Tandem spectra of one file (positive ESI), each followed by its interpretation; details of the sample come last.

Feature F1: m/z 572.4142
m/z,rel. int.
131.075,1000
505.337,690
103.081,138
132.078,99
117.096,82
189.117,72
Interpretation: Ion formula probably C31H58NO8+. This spectrum alone may not be enough to confirm it. Estimated probability 0.59. Retention 5.5 min.

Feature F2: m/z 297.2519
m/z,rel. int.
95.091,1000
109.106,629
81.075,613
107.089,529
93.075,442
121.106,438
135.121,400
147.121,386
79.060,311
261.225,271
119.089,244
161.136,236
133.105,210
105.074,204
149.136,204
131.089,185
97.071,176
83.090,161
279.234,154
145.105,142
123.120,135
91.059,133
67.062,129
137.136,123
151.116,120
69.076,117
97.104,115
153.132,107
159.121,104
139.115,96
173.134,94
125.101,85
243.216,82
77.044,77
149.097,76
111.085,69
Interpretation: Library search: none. No confident formula. Retention 5.8 min.

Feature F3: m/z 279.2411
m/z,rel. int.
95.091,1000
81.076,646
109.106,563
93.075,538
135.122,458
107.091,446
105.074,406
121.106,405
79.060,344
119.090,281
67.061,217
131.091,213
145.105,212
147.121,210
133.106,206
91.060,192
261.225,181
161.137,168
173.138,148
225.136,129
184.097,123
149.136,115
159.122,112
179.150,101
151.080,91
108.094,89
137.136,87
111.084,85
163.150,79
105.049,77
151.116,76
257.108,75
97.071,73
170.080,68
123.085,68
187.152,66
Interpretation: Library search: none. No confident formula. Retention 5.8 min.

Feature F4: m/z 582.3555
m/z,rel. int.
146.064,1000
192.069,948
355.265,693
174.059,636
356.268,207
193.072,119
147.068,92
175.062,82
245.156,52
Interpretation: Ion formula probably C30H50N3O6S+. The selected precursor is its M+2 isotope peak. Estimated probability 0.60. Retention 6.3 min.

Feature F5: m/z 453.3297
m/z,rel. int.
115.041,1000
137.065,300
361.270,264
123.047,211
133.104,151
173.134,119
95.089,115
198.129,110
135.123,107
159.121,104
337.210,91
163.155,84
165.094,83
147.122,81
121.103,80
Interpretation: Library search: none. No confident formula. Retention 7.0 min.

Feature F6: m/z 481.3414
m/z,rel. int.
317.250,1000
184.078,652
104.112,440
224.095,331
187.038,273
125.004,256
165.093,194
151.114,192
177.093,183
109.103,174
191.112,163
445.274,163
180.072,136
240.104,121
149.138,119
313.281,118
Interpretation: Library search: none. No confident formula. Retention 7.0 min.

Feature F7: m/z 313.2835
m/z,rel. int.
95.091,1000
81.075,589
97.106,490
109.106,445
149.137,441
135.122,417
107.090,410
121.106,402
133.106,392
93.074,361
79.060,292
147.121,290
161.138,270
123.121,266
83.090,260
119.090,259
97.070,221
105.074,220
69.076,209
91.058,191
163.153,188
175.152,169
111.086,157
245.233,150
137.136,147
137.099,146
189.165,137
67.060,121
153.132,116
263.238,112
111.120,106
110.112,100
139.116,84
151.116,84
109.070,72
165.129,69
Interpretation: Ion formula probably C18H37N2O2+. A better scan would help confirm this. Much of the strong signal is not assigned to this ion. Retention 7.8 min.

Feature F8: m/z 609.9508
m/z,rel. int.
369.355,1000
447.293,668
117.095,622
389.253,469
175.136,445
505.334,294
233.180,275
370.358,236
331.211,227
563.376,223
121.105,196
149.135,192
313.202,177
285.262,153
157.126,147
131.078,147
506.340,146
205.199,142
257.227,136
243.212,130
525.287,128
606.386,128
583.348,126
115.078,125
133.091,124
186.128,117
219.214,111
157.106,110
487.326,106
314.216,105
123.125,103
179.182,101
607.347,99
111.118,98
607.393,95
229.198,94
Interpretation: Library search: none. No confident formula. Retention 8.5 min.

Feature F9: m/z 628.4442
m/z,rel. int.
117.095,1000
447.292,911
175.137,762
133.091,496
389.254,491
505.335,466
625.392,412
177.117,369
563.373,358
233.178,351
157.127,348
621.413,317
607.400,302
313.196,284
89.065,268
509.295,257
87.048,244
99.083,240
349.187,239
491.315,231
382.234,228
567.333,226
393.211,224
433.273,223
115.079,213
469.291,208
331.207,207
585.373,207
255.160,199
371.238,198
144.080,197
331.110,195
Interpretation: Likely siloxane background ion. A better scan would help confirm this. Estimated probability 0.93. Retention 9.0 min.

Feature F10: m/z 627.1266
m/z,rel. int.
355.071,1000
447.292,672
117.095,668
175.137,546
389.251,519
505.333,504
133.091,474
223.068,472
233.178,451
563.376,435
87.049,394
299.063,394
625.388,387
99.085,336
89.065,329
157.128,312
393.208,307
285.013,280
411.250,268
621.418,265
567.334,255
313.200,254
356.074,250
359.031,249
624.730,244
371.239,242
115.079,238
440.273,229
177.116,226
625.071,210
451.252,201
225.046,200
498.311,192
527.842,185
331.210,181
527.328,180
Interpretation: Likely siloxane background ion. A better scan would help confirm this. Estimated probability 0.93. Retention 9.1 min.

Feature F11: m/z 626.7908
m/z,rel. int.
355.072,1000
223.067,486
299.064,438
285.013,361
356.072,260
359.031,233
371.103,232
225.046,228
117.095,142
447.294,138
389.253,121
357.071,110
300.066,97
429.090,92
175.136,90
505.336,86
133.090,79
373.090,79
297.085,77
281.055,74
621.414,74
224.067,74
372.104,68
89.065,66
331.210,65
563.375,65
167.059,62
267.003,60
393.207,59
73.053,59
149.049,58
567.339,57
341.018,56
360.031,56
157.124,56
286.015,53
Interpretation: Likely siloxane background ion. Estimated probability 0.95. Retention 9.1 min.

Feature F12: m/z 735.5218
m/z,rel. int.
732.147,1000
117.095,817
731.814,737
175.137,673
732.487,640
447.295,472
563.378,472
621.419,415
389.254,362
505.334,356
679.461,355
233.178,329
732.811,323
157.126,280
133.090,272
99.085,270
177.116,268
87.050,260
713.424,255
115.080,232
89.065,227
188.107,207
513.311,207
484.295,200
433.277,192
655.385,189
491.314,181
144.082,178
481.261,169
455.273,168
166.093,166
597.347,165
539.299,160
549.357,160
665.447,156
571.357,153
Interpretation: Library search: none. No confident formula. Mass differences fit C4H8 to 679.461. Retention 9.7 min.

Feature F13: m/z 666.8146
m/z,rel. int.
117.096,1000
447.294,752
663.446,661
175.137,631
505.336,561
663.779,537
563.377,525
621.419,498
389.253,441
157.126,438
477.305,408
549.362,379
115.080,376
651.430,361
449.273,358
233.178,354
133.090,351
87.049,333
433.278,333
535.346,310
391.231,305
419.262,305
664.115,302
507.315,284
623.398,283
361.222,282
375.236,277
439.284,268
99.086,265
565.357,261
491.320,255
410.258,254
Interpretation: Likely inorganic or metal-containing ion. A better scan would help confirm this. Estimated probability 0.68. Retention 10.0 min.

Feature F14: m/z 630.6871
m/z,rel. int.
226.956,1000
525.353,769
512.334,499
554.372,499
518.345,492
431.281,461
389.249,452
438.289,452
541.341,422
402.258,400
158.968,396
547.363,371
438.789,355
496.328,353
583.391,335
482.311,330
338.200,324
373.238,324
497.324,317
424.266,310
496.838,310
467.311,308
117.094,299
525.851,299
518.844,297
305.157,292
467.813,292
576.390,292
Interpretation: Likely inorganic or metal-containing ion. A better scan would help confirm this. Estimated probability 0.75. Retention 11.6 min.

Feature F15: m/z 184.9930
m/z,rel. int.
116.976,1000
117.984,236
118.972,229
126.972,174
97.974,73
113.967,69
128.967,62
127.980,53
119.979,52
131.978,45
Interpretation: Likely inorganic or metal-containing ion. Estimated probability 0.80. Retention 12.4 min.

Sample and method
Species: Mus musculus
MS platform: impact
Infection phase: post
Treatment: uninfected control
Time: day 28 post-infection
Latitude and longitude as deposited: 32.84 N, 117.26 W
Material: feces
Extract: 50% methanol
Health: healthy
Method: LC-MS C18 positive ESI, maXis Impact
Tags: Chagas, fecal, Trypanosoma cruzi
